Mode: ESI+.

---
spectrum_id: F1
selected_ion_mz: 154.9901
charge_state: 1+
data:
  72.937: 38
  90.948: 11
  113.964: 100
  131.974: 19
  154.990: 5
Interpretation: Likely inorganic or metal-containing ion. Eluted at 674 s.

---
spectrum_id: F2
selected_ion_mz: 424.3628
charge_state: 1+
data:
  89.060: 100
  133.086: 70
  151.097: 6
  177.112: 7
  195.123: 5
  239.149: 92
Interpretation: Fragments: 239.149 C10H23O6+, 195.123 C8H19O5+, 151.097 C6H15O4+. Likely Laureth-5, CCCCCCCCCCCCOCCOCCOCCOCCOCCO or a close isomer (C22H46O6, [M+NH4]+). Class: Organooxygen compounds. Eluted at 687 s.
Possible structures for C22H46O6 [M+NH4]+ (probability): Laureth-5, CCCCCCCCCCCCOCCOCCOCCOCCOCCO 49% | CCCCCCCCCCC(C)OCCOCCOCCOCCOCCO 17% | CCCCCCCCCC(CC)OCCOCCOCCOCCOCCO 9% | CCCCCCCC(CCCC)OCCOCCOCCOCCOCCO 4% | none of these 21%

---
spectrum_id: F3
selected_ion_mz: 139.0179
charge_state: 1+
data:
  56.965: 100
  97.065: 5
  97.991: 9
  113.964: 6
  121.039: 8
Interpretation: Likely calcium adduct ion: CaC4H7N2O+. A better scan would help confirm this. Eluted at 689 s.

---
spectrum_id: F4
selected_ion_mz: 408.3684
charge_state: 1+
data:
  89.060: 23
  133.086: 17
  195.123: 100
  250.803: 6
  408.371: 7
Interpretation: C22H50NO5+; most likely C22H46O5 as [M+NH4]+. No structure assigned. Class: Organooxygen compounds. Eluted at 689 s.
Possible structures for C22H46O5 [M+NH4]+ (probability): 2-[2-[2-(2-tetradecoxyethoxy)ethoxy]ethoxy]ethanol, CCCCCCCCCCCCCCOCCOCCOCCOCCO 30% | CCCCCCCCCCCCC(C)OCCOCCOCCOCCO (in silico) 3% | none of these 67%

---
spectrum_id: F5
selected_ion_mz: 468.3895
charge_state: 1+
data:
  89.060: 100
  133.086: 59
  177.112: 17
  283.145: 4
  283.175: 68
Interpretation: C24H54NO7+; most likely C24H50O7 as [M+NH4]+. No structure assigned. Class: Organooxygen compounds. Eluted at 686 s.
Possible structures for C24H50O7 [M+NH4]+ (probability): Hexaethylene glycol monododecyl ether, CCCCCCCCCCCCOCCOCCOCCOCCOCCOCCO 38% | CCCCCCCCCCC(C)OCCOCCOCCOCCOCCOCCO (in silico) 5% | none of these 57%

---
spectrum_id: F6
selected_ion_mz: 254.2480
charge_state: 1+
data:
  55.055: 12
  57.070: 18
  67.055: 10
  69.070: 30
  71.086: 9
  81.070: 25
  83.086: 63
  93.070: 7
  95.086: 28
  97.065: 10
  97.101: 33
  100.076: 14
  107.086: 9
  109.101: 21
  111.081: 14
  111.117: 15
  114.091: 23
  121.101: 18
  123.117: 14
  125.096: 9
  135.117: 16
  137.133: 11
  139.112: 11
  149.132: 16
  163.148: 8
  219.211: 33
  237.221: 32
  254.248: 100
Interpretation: Fragment formulas: 237.221 C16H29O+, 219.211 C16H27+, 97.101 C7H13+, 95.086 C7H11+, 83.086 C6H11+, 69.070 C5H9+. C16H32NO+; most likely C16H31NO as [M+H]+. No structure assigned. Class: Fatty Acyls. Eluted at 691 s.

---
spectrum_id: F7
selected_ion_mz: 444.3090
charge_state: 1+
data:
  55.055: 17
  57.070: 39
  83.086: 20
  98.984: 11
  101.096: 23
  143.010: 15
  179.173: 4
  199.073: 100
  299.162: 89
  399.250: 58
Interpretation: C20H47NO7P+; most likely C20H43O7P as [M+NH4]+. No structure assigned. Eluted at 669 s.

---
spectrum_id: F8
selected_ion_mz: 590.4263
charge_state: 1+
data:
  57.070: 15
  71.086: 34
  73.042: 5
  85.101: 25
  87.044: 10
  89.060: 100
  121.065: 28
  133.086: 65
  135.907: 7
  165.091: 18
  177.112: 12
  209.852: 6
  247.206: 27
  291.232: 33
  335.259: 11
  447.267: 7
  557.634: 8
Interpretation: [M+NH4]+ of C31H56O9; a weak lead is CCCCCCCCCc1ccc(OCCOCCOCCOCCOCCOCCOCCOCCO)cc1 or something close to it. Class: Phenol ethers. Eluted at 681 s.
Possible structures for C31H56O9 [M+NH4]+ (probability): CCCCCCCCCc1ccc(OCCOCCOCCOCCOCCOCCOCCOCCO)cc1 42% | CCCCCCC(C)(C)c1ccc(OCCOCCOCCOCCOCCOCCOCCOCCO)cc1 7% | CCC(C)CCC(CC)c1ccc(OCCOCCOCCOCCOCCOCCOCCOCCO)cc1 3% | none of these 48%

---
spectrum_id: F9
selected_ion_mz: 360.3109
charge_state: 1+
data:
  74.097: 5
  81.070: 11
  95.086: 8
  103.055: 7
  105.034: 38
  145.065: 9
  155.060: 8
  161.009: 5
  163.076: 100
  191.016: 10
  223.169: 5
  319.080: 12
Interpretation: Formula candidates: C20H42NO4+ (score 0.86, explains 66%). Eluted at 670 s.

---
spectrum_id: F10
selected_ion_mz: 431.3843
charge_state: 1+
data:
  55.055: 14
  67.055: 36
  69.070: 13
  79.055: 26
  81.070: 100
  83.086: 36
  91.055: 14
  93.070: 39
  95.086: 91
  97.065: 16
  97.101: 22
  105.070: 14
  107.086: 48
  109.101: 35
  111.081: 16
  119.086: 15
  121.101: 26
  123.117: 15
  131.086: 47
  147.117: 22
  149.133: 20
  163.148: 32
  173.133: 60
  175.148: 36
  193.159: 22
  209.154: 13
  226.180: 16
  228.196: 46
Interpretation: Formula candidates: C24H51N2O4+ (score 0.73, explains 100%). Eluted at 723 s.

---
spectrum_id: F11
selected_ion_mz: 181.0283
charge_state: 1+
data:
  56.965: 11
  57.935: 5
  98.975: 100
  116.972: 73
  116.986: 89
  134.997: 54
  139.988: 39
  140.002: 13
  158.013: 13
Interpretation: Likely inorganic or metal-containing ion. Eluted at 703 s.

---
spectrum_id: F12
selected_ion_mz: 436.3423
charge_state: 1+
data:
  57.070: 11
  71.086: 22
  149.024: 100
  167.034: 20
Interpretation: C26H46NO4+; most likely C26H42O4 as [M+NH4]+. No structure assigned. Class: Benzene and substituted derivatives. Eluted at 748 s.
Possible structures for C26H42O4 [M+NH4]+ (probability): Dinonyl phthalate, CCCCCCCCCOC(=O)c1ccccc1C(=O)OCCCCCCCCC 11% | Octyl decyl phthalate, CCCCCCCCCCOC(=O)c1ccccc1C(=O)OCCCCCCCC 5% | 1-O-heptyl 2-O-undecyl benzene-1,2-dicarboxylate, CCCCCCCCCCCOC(=O)c1ccccc1C(=O)OCCCCCCC 4% | bis(2-ethylheptyl) benzene-1,2-dicarboxylate, CCCCCC(CC)COC(=O)c1ccccc1C(=O)OCC(CC)CCCCC 3% | none of these 77%

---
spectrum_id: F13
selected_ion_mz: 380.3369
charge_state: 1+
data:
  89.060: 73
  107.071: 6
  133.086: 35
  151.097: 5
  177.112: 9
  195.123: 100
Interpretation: [M+NH4]+ of C20H42O5; a weak lead is 3,6,9,12-Tetraoxatetracosan-1-ol, CCCCCCCCCCCCOCCOCCOCCOCCO or something close to it. Class: Organooxygen compounds. Eluted at 688 s.
Possible structures for C20H42O5 [M+NH4]+ (probability): 3,6,9,12-Tetraoxatetracosan-1-ol, CCCCCCCCCCCCOCCOCCOCCOCCO 69% | 2-[2-[2-(2-dodecan-2-yloxyethoxy)ethoxy]ethoxy]ethanol, CCCCCCCCCCC(C)OCCOCCOCCOCCO 9% | 2-[2-[2-(2-dodecan-3-yloxyethoxy)ethoxy]ethoxy]ethanol, CCCCCCCCCC(CC)OCCOCCOCCOCCO 6% | none of these 16%

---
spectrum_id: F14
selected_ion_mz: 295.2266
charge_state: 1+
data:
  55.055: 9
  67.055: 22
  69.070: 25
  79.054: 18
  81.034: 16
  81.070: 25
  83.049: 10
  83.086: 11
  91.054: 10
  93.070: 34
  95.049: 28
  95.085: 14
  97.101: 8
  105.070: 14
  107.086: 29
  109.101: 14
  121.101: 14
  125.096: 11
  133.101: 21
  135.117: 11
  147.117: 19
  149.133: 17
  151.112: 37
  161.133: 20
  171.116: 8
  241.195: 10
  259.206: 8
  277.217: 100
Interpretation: A weak lead: FA 18:3;O, C18H30O3, [M+H]+. Eluted at 675 s.

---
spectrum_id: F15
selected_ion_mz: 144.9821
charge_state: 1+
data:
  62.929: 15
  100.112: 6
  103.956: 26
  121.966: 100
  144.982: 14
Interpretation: Likely inorganic or metal-containing ion. Eluted at 687 s.

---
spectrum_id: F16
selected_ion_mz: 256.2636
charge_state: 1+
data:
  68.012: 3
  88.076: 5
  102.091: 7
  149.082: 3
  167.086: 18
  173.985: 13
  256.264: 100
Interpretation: Assigned ions: 102.091 C5H12NO+, 88.076 C4H10NO+. Ion formula probably C16H34NO+. Eluted at 710 s.

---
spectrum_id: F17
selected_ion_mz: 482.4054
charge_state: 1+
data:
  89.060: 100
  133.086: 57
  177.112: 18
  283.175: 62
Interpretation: C25H56NO7+; most likely C25H52O7 as [M+NH4]+. No structure assigned. Eluted at 699 s.
Possible structures for C25H52O7 [M+NH4]+ (probability): CCCCCCCCCCCCCOCCOCCOCCOCCOCCOCCO 27% | CCCCCCCCCCCC(C)OCCOCCOCCOCCOCCOCCO (in silico) 8% | none of these 65%

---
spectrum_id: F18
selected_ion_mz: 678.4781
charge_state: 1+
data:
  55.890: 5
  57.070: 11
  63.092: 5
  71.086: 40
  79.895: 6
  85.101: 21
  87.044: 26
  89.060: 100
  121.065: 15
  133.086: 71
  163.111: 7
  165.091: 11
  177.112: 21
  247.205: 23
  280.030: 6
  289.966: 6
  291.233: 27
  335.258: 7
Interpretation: [M+NH4]+ of C35H64O11; a weak lead is CC(C)CCCCCCc1ccc(OCCOCCOCCOCCOCCOCCOCCOCCOCCOCCO)cc1 or something close to it. Class: Phenol ethers. Eluted at 679 s.
Possible structures for C35H64O11 [M+NH4]+ (probability): CCCCCCCCCc1ccc(OCCOCCOCCOCCOCCOCCOCCOCCOCCOCCO)cc1 29% | CCCCCCC(C)(C)c1ccc(OCCOCCOCCOCCOCCOCCOCCOCCOCCOCCO)cc1 14% | CC(C)C(C)CC(C)(C)c1ccc(OCCOCCOCCOCCOCCOCCOCCOCCOCCOCCO)cc1 6% | CC(C)CCCCCCc1ccc(OCCOCCOCCOCCOCCOCCOCCOCCOCCOCCO)cc1 3% | none of these 48%

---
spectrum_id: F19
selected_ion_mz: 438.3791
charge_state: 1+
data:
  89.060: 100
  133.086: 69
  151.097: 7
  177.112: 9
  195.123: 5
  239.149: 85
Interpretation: Peaks explained: 239.149 C10H23O6+, 195.123 C8H19O5+, 151.097 C6H15O4+. C23H52NO6+; most likely C23H48O6 as [M+NH4]+. No structure assigned. Class: Organooxygen compounds. Eluted at 700 s.
Possible structures for C23H48O6 [M+NH4]+ (probability): 2-[2-[2-[2-(2-tridecoxyethoxy)ethoxy]ethoxy]ethoxy]ethanol, CCCCCCCCCCCCCOCCOCCOCCOCCOCCO 20% | CCCCCCCCCCCC(C)OCCOCCOCCOCCOCCO (in silico) 11% | none of these 69%

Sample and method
Sample origin: Clostridium sp
MS platform: Q Exactive
Medium: PBS 1x enriched with chemical compounds
Extract: methanol-water 1:1
Material: bacterial culture
Time: 72 h
Method: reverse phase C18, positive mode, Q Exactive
Setting: anaerobic
Title: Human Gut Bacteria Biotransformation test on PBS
